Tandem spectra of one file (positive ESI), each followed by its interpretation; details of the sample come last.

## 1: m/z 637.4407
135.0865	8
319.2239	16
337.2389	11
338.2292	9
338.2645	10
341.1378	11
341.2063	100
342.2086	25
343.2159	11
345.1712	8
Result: Ranked ion formulas (unconfirmed): C33H62N2NaO8+ (score 0.13, explains 79%). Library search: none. RT 410 s.

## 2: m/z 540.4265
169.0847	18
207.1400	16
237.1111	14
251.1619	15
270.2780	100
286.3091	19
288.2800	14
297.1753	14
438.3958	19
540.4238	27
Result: Tentative composition C31H58NO6+. This scan alone may not settle the call. RT 481 s.

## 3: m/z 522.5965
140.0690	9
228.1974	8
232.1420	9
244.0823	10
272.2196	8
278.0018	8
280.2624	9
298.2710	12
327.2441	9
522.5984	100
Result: Tentative composition C36H76N+. RT 504 s.

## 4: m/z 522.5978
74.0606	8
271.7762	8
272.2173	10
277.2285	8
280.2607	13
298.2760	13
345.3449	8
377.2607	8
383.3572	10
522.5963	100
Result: Tentative composition C36H76N+. RT 512 s.

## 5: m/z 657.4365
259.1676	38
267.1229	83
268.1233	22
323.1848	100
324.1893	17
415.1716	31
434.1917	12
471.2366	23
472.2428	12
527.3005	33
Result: [M+H]+ of C39H60O8; best candidate, uncertain: CC(C)(C)c1cc(CCC(=O)OCC(CO)(CO)COC(=O)CCc2cc(C(C)(C)C)c(O)c(C(C)(C)C)c2)cc(C(C)(C)C)c1O. This scan alone may not settle the call. RT 514 s.
Structure candidates for C39H60O8 [M+H]+, most likely first: 0.59 CC(C)(C)c1cc(CCC(=O)OCC(CO)(CO)COC(=O)CCc2cc(C(C)(C)C)c(O)c(C(C)(C)C)c2)cc(C(C)(C)C)c1O | 0.05 CC(C)(C)c1cc(CCC(=O)OCC(C)(COC(=O)CCc2cc(C(C)(C)C)c(O)c(C(C)(C)C)c2)C(O)O)cc(C(C)(C)C)c1O | 0.36 something else
Assigned peaks: 267.1229 C14H19O5+ | 323.1848 C18H27O5+ | 471.2366 C27H35O7+ loss of C12H26O | 527.3005 C31H43O7+ loss of C8H18O

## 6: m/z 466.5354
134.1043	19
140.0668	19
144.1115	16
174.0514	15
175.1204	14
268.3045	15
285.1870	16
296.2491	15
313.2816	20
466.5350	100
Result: Tentative composition C32H68N+. This scan alone may not settle the call. Some main peaks are unassigned, so the spectrum may be mixed. RT 517 s.

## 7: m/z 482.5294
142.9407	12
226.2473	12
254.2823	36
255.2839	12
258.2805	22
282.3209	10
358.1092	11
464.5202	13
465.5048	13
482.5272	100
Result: Neutral losses: NH3 to 465.5048, H2O to 464.5202. No formula scored well. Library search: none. RT 521 s.

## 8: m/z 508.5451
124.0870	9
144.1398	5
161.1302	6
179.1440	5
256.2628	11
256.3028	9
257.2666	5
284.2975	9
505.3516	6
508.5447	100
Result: Tentative composition C34H70NO+. RT 532 s.

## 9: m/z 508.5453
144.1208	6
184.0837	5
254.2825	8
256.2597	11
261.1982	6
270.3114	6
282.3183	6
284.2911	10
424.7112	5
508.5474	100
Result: Tentative composition C34H70NO+. This scan alone may not settle the call. RT 539 s.

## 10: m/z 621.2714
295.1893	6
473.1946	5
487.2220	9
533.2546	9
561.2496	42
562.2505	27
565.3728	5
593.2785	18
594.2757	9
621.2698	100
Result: Neutral losses: CO to 593.2785, C2H4O2 to 561.2496. No formula scored well. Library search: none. RT 542 s.

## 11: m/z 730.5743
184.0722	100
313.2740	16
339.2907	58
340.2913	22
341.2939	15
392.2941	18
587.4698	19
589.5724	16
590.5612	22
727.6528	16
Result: Tentative composition C41H81NO7P+. RT 573 s.

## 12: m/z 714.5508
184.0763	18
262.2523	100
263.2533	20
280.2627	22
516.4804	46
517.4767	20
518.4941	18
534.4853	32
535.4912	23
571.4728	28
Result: Probably HexCer 34:2;O3, C40H75NO9, as [M+H]+. RT 620 s.
Assigned peaks: 184.0763 C12H10NO+ | 262.2523 C18H32N+ | 280.2627 C18H34NO+ | 516.4804 C34H62NO2+ loss of C6H14O7 | 517.4767 C38H61+ loss of C2H15NO9 | 518.4941 C34H64NO2+ loss of C6H12O7 | 571.4728 C37H63O4+ loss of C3H13NO5

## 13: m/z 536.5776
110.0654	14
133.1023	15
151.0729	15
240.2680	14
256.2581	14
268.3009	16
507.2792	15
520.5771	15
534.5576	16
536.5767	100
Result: Tentative composition C36H74NO+. This scan alone may not settle the call. RT 639 s.

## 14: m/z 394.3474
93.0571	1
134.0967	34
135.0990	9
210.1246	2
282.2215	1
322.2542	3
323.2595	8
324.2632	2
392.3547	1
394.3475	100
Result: Likely DODPA, CC(C)(C)CC(C)(C)c1ccc(Nc2ccc(C(C)(C)CC(C)(C)C)cc2)cc1 (C28H43N, [M+H]+). This scan alone may not settle the call. RT 656 s.
Structure candidates for C28H43N [M+H]+, most likely first: 0.74 DODPA, CC(C)(C)CC(C)(C)c1ccc(Nc2ccc(C(C)(C)CC(C)(C)C)cc2)cc1 | 0.26 something else
Assigned peaks: 134.0967 C9H12N+ | 282.2215 C20H28N+ (piece *c1ccc(Nc2ccc(C(C)(C)CC(C)(C)C)cc2)cc1) | 322.2542 C23H32N+ (piece *C(C)(C)c1ccc(Nc2ccc(C(C)(C)CC(C)(C)C)cc2)cc1) | 394.3475 C28H44N+ (precursor)

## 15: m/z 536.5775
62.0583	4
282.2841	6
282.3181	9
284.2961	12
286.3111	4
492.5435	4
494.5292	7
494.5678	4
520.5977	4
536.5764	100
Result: Tentative composition C36H74NO+. RT 659 s.

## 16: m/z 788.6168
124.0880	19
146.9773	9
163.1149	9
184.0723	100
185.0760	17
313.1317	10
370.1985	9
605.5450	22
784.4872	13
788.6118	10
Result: The ion is C44H87NO8P+. RT 710 s.

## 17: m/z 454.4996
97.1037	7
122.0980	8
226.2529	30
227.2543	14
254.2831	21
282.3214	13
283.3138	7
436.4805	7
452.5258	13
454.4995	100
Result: Tentative composition C30H64NO+. This scan alone may not settle the call. RT 758 s.

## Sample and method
Source given for the study: Homo sapiens
Mass spectrometer: maXis
Material: fermented food
Food sample: FF5
Dataset: CF Sputum vs. Food
